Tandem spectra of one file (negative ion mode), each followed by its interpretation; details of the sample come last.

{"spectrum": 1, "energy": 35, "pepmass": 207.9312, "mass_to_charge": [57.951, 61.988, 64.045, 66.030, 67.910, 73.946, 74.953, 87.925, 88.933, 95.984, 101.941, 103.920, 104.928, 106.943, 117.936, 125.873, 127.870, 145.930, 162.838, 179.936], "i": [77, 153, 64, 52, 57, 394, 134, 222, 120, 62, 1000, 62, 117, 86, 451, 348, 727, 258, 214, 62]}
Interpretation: Likely inorganic or metal-containing ion. RT 2.9 min.

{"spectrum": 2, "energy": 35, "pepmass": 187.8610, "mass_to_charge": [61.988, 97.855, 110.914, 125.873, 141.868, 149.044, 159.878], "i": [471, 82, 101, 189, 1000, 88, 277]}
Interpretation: Likely inorganic or metal-containing ion. RT 2.9 min.

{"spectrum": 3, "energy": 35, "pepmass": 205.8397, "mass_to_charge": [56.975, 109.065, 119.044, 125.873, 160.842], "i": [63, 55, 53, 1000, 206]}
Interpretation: Likely inorganic or metal-containing ion. This scan alone may not settle the call. RT 2.9 min.

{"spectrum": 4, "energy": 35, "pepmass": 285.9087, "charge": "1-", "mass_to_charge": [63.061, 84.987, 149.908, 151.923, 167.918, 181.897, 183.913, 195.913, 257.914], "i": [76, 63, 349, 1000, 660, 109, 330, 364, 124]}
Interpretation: Likely inorganic or metal-containing ion. RT 2.9 min.

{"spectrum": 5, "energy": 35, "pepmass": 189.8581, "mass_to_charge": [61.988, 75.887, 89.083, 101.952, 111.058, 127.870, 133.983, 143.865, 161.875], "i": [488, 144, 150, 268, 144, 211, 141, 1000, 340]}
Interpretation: Likely inorganic or metal-containing ion. RT 2.9 min.

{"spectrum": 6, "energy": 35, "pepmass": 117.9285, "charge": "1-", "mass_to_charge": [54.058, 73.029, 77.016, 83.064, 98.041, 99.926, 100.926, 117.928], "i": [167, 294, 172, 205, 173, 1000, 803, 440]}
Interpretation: Likely inorganic or metal-containing ion. RT 2.9 min.

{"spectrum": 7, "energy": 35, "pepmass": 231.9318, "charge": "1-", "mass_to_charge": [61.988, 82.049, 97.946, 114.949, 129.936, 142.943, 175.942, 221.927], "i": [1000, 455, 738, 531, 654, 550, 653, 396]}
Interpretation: Likely inorganic or metal-containing ion. RT 3.0 min.

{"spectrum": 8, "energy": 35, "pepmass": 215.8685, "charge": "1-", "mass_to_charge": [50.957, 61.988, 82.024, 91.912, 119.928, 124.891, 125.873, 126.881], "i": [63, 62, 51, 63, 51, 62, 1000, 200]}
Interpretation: Likely inorganic or metal-containing ion. RT 3.0 min.

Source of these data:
Source: Vibrio cholerae
Acquired on: Thermo Fusion Orbitrap
This injection: strain: N16961 background; material: bacterial cells; method: rp neg; factor: mutanat; sample source: Bacterial origin
Dataset: (p)ppGpp and DksA play crucial role in reducing the efficacy of -lactam antibiotics by modulating bacterial membrane permeability
